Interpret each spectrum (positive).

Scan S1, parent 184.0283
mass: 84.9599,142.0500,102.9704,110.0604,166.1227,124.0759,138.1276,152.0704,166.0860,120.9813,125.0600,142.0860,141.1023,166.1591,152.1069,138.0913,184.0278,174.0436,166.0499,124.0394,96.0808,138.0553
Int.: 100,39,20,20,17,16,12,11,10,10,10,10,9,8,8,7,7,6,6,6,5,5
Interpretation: By mass alone: 124.0394 C6H6NO2+. No confident formula. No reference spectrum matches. RT 1.5 min.

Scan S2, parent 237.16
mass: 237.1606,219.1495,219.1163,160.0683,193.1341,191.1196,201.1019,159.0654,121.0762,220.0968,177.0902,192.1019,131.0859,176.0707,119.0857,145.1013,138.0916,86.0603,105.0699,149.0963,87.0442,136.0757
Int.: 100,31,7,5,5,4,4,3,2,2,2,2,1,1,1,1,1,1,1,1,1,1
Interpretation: By mass alone: 121.0762 C7H9N2+. No confident formula. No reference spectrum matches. RT 2.4 min.

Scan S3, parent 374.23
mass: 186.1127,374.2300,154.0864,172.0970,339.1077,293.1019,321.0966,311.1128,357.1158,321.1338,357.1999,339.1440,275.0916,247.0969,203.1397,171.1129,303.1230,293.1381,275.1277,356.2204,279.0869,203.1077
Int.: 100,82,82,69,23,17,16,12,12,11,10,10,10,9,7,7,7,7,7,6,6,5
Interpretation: By mass alone: 172.0970 C8H14NO3+, 171.1129 C8H15N2O2+, 154.0864 C8H12NO2+. No confident formula. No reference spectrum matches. RT 3.2 min.

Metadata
Source given for the study: environmental samples
MS platform: Q Exactive
Extract: solid-phase extraction (PPL)
Setting: coral reef, Moorea
Material: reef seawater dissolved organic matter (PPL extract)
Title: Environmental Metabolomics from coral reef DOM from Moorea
